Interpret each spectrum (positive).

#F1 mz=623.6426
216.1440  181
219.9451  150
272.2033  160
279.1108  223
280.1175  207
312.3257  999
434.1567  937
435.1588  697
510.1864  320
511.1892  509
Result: Ion formula probably C40H83N2O2+. Elutes at 2199 s.

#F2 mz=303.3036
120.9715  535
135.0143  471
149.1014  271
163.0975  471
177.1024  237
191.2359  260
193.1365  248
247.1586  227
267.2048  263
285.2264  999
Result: The ion is C22H39+. This scan alone may not settle the call. Some main peaks are unassigned, so the spectrum may be mixed. Elutes at 2238 s.

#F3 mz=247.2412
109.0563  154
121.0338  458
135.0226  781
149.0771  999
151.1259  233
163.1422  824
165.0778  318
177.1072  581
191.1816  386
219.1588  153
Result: The ion is C18H31+. This scan alone may not settle the call. Some main peaks are unassigned, so the spectrum may be mixed. Elutes at 2246 s.

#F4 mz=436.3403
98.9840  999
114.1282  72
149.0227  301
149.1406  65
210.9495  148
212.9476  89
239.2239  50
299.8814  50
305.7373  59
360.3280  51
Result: Ion formula probably C26H46NO4+. Some main peaks are unassigned, so the spectrum may be mixed. Elutes at 2248 s.

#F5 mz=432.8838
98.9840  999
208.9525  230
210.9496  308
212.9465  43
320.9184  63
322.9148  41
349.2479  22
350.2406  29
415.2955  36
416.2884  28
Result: Reads as inorganic or metal-containing ion. Elutes at 2260 s.

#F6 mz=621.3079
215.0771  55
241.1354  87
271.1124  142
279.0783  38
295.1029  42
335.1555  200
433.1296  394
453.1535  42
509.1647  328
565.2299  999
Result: The ion is C33H51O7P2+. This scan alone may not settle the call. Elutes at 2264 s.

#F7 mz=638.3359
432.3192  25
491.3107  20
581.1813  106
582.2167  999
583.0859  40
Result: Ion formula probably C33H54NO7P2+. Another ion of the same compound would help confirm this. Some main peaks are unassigned, so the spectrum may be mixed. Elutes at 2267 s.

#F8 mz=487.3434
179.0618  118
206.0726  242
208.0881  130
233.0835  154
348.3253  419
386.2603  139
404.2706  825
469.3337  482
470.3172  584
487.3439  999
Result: Mass differences fit NH3 to 470.3172, H2O to 469.3337. Tentative formulas, best first: C30H48ClN2O+ 0.30. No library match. Elutes at 2289 s.

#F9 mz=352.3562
97.1011  130 C7H13+
109.1012  78 C8H13+
111.1168  81 C8H15+
114.0912  102 C6H12NO+
128.1069  89 C7H14NO+
135.1167  88 C10H15+
149.1322  86 C11H17+
317.3197  246 C23H41+ (loss of H2O + NH3)
335.3303  204 C23H43O+ (loss of NH3)
352.3568  999 C23H46NO+ precursor
Result: A weak lead: FA 23:1 amide, C23H45NO, [M+H]+. Elutes at 2293 s.

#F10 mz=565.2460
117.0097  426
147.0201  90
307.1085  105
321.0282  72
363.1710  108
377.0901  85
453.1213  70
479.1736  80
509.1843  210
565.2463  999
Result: Mass differences fit C4H8 to 509.1843. Formula: undetermined. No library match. Elutes at 2300 s.

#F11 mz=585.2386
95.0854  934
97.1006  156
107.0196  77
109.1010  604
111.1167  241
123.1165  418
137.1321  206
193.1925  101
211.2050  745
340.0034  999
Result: By mass alone: 137.1321 C10H17+, 123.1165 C9H15+, 111.1167 C8H15+, 109.1010 C8H13+, 97.1006 C7H13+, 95.0854 C7H11+. Formula: undetermined. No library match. Elutes at 2302 s.

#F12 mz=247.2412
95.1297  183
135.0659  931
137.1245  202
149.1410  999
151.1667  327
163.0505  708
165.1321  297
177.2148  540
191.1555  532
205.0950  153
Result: The ion is C18H31+. This scan alone may not settle the call. Some main peaks are unassigned, so the spectrum may be mixed. Elutes at 2308 s.

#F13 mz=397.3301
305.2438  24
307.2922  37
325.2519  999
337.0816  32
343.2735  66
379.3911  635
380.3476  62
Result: The ion is C24H45O4+. This scan alone may not settle the call. Some main peaks are unassigned, so the spectrum may be mixed. Elutes at 2321 s.

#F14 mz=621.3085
241.1582  51 C17H21O+
271.2635  106 C17H35O2+
311.2762  74
335.1240  138
377.1168  106
433.1781  560
509.2939  402 C28H47O4P2+
565.2806  999 C30H47O6P2+ (loss of C3H4O)
603.4860  115
604.4622  56
Result: Likely formula C33H50O7P2 ([M+H]+, ion C33H51O7P2+). Class: Benzene and substituted derivatives. This scan alone may not settle the call. Elutes at 2327 s.
Ranked candidates for C33H50O7P2 [M+H]+: CC(C)(C)c1ccc(OP2OCC3(CO2)COP(=O)(Oc2ccc(C(C)(C)C)cc2C(C)(C)C)OC3)c(C(C)(C)C)c1 29%; CC(C)(C)c1ccc(OP2(=O)OCC3(CO2)COP(=O)(c2ccc(C(C)(C)C)cc2C(C)(C)C)OC3)c(C(C)(C)C)c1 (in silico) 3%; other 68%

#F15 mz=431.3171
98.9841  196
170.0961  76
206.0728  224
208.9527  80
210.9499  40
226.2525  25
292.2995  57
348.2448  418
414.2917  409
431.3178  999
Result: Mass differences fit NH3 to 414.2917. By mass alone: 170.0961 C12H12N+. Tentative formulas, best first: C27H44ClN2+ 0.28. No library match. Elutes at 2333 s.

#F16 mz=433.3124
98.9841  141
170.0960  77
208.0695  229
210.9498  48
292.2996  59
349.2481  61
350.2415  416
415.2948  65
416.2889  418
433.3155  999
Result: By mass alone: 170.0960 C12H12N+. Tentative formulas, best first: C22H42N4NaO3+ 0.24. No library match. Elutes at 2348 s.

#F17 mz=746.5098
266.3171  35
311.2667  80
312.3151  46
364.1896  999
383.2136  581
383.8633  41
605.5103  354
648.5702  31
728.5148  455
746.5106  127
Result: A weak lead: PE 38:6, C43H74NO8P, [M+H-H2O]+. Elutes at 2369 s.

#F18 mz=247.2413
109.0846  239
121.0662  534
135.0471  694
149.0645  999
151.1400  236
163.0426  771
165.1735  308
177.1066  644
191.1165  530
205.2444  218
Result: The ion is C18H31+. This scan alone may not settle the call. Some main peaks are unassigned, so the spectrum may be mixed. Elutes at 2370 s.

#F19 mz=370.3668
106.0861  26
116.9676  23
195.0354  58
328.0808  32
339.3250  999 C22H43O2+ (loss of CH5N)
370.3671  320 C23H48NO2+ precursor
Result: Ion formula probably C23H48NO2+. Elutes at 2371 s.

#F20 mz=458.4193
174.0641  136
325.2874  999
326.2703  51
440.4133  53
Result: The ion is C27H56NO4+. This scan alone may not settle the call. Some main peaks are unassigned, so the spectrum may be mixed. Elutes at 2379 s.

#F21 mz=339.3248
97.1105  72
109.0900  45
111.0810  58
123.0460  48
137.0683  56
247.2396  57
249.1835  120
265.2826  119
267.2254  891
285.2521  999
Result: Ion formula probably C22H43O2+. Some main peaks are unassigned, so the spectrum may be mixed. Elutes at 2400 s.

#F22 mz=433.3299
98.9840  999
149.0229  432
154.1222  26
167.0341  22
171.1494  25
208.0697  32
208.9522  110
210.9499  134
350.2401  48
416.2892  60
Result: Ion formula probably C27H45O4+. Some main peaks are unassigned, so the spectrum may be mixed. Elutes at 2406 s.

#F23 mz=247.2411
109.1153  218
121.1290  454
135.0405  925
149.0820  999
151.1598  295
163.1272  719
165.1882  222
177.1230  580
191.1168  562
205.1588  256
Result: The ion is C18H31+. This scan alone may not settle the call. Some main peaks are unassigned, so the spectrum may be mixed. Elutes at 2434 s.

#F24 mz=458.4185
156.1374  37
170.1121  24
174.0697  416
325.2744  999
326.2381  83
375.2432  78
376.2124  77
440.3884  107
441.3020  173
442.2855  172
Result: The ion is C27H56NO4+. This scan alone may not settle the call. Some main peaks are unassigned, so the spectrum may be mixed. Elutes at 2450 s.

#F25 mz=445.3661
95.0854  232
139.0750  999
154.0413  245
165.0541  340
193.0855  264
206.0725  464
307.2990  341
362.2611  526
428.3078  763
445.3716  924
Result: By mass alone: 95.0854 C7H11+. Formula: undetermined. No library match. Elutes at 2456 s.

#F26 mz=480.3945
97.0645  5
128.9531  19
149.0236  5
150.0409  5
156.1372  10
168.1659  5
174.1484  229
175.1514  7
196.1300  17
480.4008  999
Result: Tentative formulas, best first: C29H55NO2P+ 0.13. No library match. Elutes at 2458 s.

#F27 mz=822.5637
164.0063  83
184.0728  999 C5H15NO4P+
219.1735  175 C15H23O+
325.1514  74
368.1567  294
382.1719  49
386.1673  162
586.3239  334 C30H51O9P+•
604.3338  136
766.4359  50
Result: Ion formula probably C46H81NO9P+. Elutes at 2461 s.

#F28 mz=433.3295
98.9840  780
149.0229  999 C8H5O3+
177.1954  26
184.8037  24
208.0688  33
208.9519  47
210.9503  144
310.2709  27
350.2398  33
416.2861  63
Result: Ion formula probably C27H45O4+. Elutes at 2471 s.
Ranked candidates for C27H44O4 [M+H]+: 2-O-decyl 1-O-nonyl benzene-1,2-dicarboxylate, CCCCCCCCCCOC(=O)c1ccccc1C(=O)OCCCCCCCCC 16%; other 84%

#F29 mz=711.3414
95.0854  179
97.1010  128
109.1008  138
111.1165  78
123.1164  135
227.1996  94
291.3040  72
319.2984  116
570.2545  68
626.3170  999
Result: By mass alone: 123.1164 C9H15+, 111.1165 C8H15+, 109.1008 C8H13+, 97.1010 C7H13+, 95.0854 C7H11+. Formula: undetermined. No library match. Elutes at 2474 s.

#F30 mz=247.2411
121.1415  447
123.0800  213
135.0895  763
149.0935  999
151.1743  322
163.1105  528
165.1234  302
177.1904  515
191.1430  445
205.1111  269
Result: The ion is C18H31+. This scan alone may not settle the call. Some main peaks are unassigned, so the spectrum may be mixed. Elutes at 2498 s.

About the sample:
Organism: Mus musculus
MS platform: LTQ Orbitrap Velos
Treatment: mock (PBS)
Material: brain cortex
Time: 4 days
Extract: MPLEx chloroform/methanol, lipid phase
Method: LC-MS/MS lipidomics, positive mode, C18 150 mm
Strain: C57BL/6J
Dataset: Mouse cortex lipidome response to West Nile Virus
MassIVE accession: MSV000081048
